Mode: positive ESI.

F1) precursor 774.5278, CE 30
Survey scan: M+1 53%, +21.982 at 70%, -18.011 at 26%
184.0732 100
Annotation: Best ion formula, uncertain: C41H77NO10P+. Retention time: 4.5 min.
Annotated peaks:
- 184.0732 C5H15NO4P+

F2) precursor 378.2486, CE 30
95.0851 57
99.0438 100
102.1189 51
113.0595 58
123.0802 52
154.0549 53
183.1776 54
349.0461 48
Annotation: Best ion formula, uncertain: C18H36NO7+. This scan alone may not settle the call. The spectrum may be mixed. Retention time: 4.5 min.
Annotated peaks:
- 123.0802 C8H11O+
- 113.0595 C6H9O2+
- 99.0438 C5H7O2+
- 95.0851 C7H11+

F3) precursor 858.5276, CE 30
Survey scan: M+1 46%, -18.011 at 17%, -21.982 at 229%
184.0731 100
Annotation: Best ion formula, uncertain: C46H78NNaO10P+. Another ion of the same compound would help confirm this. Retention time: 4.5 min.

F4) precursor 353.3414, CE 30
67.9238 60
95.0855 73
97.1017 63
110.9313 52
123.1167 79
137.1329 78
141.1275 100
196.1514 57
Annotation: Best ion formula, uncertain: C23H45O2+. The spectrum may be mixed. Retention time: 4.5 min.
Chance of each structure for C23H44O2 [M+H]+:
- C=C(CCCC(C)CCCC(C)CCCC(C)C)C1COC(C)(C)O1 (6%)
- C=CC1(C)OC(C)(C)OC1CCC(C)CCCC(C)CCCC(C)C (3%)
- none of these (91%)
Annotated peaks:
- 141.1275 C9H17O+
- 137.1329 C10H17+
- 123.1167 C9H15+
- 97.1017 C7H13+
- 95.0855 C7H11+

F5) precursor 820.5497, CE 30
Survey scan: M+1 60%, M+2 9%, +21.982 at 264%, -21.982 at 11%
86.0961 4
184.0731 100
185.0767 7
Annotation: Likely the lipid PC 38:7;O (C46H78NO9P, [M+H]+). Retention time: 4.5 min.
Annotated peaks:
- 184.0731 C5H15NO4P+
- 86.0961 C5H12N+

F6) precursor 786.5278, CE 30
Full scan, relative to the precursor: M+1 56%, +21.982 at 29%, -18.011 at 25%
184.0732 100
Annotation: Best ion formula, uncertain: C42H77NO10P+. Class: Glycerophospholipids. Retention time: 4.5 min.
Annotated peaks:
- 184.0732 C5H15NO4P+

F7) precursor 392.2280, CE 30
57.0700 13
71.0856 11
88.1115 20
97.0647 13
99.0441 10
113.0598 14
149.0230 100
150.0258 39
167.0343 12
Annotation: Best ion formula, uncertain: C18H34NO8+. Another ion of the same compound would help confirm this. The spectrum may be mixed. Retention time: 4.5 min.
Annotated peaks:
- 167.0343 C8H7O4+
- 149.0230 C8H5O3+
- 113.0598 C6H9O2+
- 99.0441 C5H7O2+
- 97.0647 C6H9O+
- 88.1115 C5H14N+
- 71.0856 C5H11+
- 57.0700 C4H9+

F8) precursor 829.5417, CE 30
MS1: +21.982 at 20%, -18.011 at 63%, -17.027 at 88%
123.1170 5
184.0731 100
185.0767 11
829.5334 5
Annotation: Best ion formula, uncertain: C44H79NO11P+. Class: Glycerophospholipids. What was isolated is the M+1 isotope of that ion. Retention time: 4.5 min.

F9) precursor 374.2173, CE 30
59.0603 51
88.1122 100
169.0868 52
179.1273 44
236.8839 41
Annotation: Best ion formula, uncertain: C18H32NO7+. This scan alone may not settle the call. The spectrum may be mixed. Retention time: 4.5 min.

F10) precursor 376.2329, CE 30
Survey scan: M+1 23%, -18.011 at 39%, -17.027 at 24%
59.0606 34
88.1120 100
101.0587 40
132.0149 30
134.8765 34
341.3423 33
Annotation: Best ion formula, uncertain: C18H34NO7+. This scan alone may not settle the call. Retention time: 4.5 min.
Annotated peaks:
- 101.0587 C5H9O2+
- 88.1120 C5H14N+

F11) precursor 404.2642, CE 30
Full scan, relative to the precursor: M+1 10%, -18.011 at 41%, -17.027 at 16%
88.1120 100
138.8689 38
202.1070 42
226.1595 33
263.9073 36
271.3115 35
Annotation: Best ion formula, uncertain: C20H38NO7+. This scan alone may not settle the call. Retention time: 4.5 min.
Annotated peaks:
- 202.1070 C9H16NO4+
- 88.1120 C5H14N+

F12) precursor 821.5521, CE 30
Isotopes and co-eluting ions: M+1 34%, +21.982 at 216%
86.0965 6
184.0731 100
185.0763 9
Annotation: Likely the lipid PC 38:7;O (C46H78NO9P, [M+H]+). What was isolated is the M+1 isotope of that ion. Retention time: 4.5 min.

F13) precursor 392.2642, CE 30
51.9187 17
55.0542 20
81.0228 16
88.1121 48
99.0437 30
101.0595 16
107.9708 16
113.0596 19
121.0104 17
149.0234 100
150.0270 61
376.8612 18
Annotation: Best ion formula, uncertain: C19H38NO7+. The spectrum may be mixed. Retention time: 4.5 min.
Annotated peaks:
- 149.0234 C8H5O3+
- 113.0596 C6H9O2+
- 101.0595 C5H9O2+
- 99.0437 C5H7O2+
- 88.1121 C5H14N+
- 55.0542 C4H7+

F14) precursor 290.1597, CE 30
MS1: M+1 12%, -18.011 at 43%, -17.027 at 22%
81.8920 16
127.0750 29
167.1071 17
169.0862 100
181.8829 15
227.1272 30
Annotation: Ion C13H24NO6+, likely [M+NH4]+ of C13H20O6; structure open. Retention time: 4.5 min.
Annotated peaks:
- 227.1272 C12H19O4+
- 169.0862 C9H13O3+
- 167.1071 C10H15O2+
- 127.0750 C7H11O2+

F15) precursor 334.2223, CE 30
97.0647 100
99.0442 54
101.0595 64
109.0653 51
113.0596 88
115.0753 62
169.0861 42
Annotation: Ion C16H32NO6+, likely [M+NH4]+ of C16H28O6; structure open. The spectrum may be mixed. Retention time: 4.5 min.
Annotated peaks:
- 169.0861 C9H13O3+
- 115.0753 C6H11O2+
- 113.0596 C6H9O2+
- 109.0653 C7H9O+
- 101.0595 C5H9O2+
- 99.0442 C5H7O2+
- 97.0647 C6H9O+

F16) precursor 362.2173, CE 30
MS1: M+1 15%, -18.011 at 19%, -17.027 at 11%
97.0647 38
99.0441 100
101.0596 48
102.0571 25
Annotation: Best ion formula, uncertain: C17H32NO7+. Retention time: 4.5 min.
Chance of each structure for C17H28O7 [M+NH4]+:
- [6-oxo-6-(2-prop-2-enoyloxyethoxy)hexyl] 6-hydroxyhexanoate, C=CC(=O)OCCOC(=O)CCCCCOC(=O)CCCCCO (29%)
- none of these (71%)
Annotated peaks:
- 101.0596 C5H9O2+
- 99.0441 C5H7O2+
- 97.0647 C6H9O+

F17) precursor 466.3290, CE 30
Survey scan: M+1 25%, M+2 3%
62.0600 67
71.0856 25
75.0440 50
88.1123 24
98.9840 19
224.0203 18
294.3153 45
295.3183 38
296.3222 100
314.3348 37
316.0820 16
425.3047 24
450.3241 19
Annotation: Composition C23H49NO6P+; not identified further. This scan alone may not settle the call. Retention time: 4.5 min.

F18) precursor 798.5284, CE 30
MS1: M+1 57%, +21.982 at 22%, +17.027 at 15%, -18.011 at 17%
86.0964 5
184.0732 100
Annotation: Ion C43H77NO10P+, likely [M+H]+ of C43H76NO10P; structure open. Class: Glycerophospholipids. Retention time: 4.5 min.
Chance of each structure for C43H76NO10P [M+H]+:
- CCCCCCCCCCCCCCC(=O)OCC(COP(=O)([O-])OCC[N+](C)(C)C)OC(=O)CCCC=CCC1C=CC(=O)C1C=CC(O)CCCCC (15%)
- CCCCCCCCCCCCCCC(=O)OC(COC(=O)CCCC=CCC1C=CC(=O)C1C=CC(O)CCCCC)COP(=O)([O-])OCC[N+](C)(C)C (7%)
- none of these (78%)
Annotated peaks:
- 184.0732 C5H15NO4P+
- 86.0964 C5H12N+

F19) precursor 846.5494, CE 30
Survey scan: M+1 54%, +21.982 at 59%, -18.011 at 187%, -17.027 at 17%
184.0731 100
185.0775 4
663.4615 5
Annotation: Best ion formula, uncertain: C44H81NO12P+. Retention time: 4.5 min.
Annotated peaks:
- 663.4615 C42H63O6+
- 184.0731 C5H15NO4P+

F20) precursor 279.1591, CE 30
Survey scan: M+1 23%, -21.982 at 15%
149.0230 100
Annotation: Ion C16H23O4+, likely [M+H]+ of C16H22O4; structure open. Class: Benzene and substituted derivatives. Retention time: 4.5 min.
Chance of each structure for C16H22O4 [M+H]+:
- Dibutyl phthalate, CCCCOC(=O)c1ccccc1C(=O)OCCCC (30%)
- Diisobutyl phthalate, CC(C)COC(=O)c1ccccc1C(=O)OCC(C)C (16%)
- Octyl hydrogen phthalate, CCCCCCCCOC(=O)c1ccccc1C(=O)O (4%)
- none of these (50%)
Annotated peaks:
- 149.0230 C8H5O3+

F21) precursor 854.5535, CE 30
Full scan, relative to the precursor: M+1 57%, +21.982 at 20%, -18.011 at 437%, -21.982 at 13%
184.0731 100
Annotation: Best ion formula, uncertain: C46H81NO11P+. Retention time: 4.5 min.
Annotated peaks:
- 184.0731 C5H15NO4P+

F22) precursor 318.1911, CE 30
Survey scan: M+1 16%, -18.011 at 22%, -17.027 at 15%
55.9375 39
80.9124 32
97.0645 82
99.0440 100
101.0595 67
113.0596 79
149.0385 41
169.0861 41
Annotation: Best ion formula, uncertain: C15H28NO6+. Retention time: 4.5 min.
Annotated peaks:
- 169.0861 C9H13O3+
- 113.0596 C6H9O2+
- 101.0595 C5H9O2+
- 99.0440 C5H7O2+
- 97.0645 C6H9O+

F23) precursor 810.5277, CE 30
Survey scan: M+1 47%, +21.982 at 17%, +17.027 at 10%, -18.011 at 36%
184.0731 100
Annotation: Ion C44H77NO10P+, likely [M+H]+ of C44H76NO10P; structure open. Class: Glycerophospholipids. Retention time: 4.5 min.
Chance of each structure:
- CCCCCCCCCCCCCCCC(=O)OCC(COP(=O)([O-])OCC[N+](C)(C)C)OC(=O)CCCC=CCC1C=CC(=O)C1=CC1OC1CCCCC as [M+H]+ (4%)
- CCCCCC=CC=CC(=O)CCCCCCCC(=O)OC(COC(=O)CCCCCCCCc1oc(CCC)c(C)c1C)COP(=O)(O)OCC[N+](C)(C)C as [M+H]+ (3%)
- CCC=CCC(O)C=CC=CCCCCCCCC(=O)OC(COC(=O)CCCCCCCCc1oc(CCC)c(C)c1C)COP(=O)(O)OCC[N+](C)(C)C as [M+H]+ (3%)
- CCC=CCC(O)C=CC=CCCCCCCCC(=O)OCC(COP(=O)(O)OCC[N+](C)(C)C)OC(=O)CCCCCCCCc1oc(CCC)c(C)c1C as [M+H]+ (3%)
- none of these (87%)
Annotated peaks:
- 184.0731 C5H15NO4P+

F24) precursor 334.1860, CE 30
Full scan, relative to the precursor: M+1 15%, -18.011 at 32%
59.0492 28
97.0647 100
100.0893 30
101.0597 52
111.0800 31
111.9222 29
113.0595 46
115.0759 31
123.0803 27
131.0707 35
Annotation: Ion C15H28NO7+, likely [M+NH4]+ of C15H24O7; structure open. Retention time: 4.5 min.
Annotated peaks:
- 131.0707 C6H11O3+
- 123.0803 C8H11O+
- 115.0759 C6H11O2+
- 113.0595 C6H9O2+
- 111.0800 C7H11O+
- 101.0597 C5H9O2+
- 97.0647 C6H9O+
- 59.0492 C3H7O+

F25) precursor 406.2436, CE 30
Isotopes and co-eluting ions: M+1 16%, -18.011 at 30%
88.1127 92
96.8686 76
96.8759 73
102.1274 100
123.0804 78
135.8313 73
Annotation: Best ion formula, uncertain: C19H36NO8+. This scan alone may not settle the call. Retention time: 4.5 min.
Annotated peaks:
- 123.0804 C8H11O+

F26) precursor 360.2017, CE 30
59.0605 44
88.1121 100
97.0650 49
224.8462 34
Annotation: Best ion formula, uncertain: C17H30NO7+. Another ion of the same compound would help confirm this. The spectrum may be mixed. Retention time: 4.5 min.
Annotated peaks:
- 97.0650 C6H9O+
- 88.1121 C5H14N+

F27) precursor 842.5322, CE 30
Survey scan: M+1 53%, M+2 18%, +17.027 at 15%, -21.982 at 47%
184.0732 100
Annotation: Best ion formula, uncertain: C46H78NNaO9P+. Another ion of the same compound would help confirm this. Retention time: 4.5 min.

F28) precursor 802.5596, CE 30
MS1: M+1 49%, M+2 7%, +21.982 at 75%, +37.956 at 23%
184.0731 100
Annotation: Best ion formula, uncertain: C43H81NO10P+. Retention time: 4.5 min.
Annotated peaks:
- 184.0731 C5H15NO4P+

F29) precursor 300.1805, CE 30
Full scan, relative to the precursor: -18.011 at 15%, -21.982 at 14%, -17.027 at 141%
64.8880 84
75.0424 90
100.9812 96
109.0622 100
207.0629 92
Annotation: Best ion formula, uncertain: C15H26NO5+. This scan alone may not settle the call. Some main peaks are unassigned, so the spectrum may be mixed. Retention time: 4.5 min.

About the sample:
MS platform: Thermo Orbitrap ID-X Tribrid
Study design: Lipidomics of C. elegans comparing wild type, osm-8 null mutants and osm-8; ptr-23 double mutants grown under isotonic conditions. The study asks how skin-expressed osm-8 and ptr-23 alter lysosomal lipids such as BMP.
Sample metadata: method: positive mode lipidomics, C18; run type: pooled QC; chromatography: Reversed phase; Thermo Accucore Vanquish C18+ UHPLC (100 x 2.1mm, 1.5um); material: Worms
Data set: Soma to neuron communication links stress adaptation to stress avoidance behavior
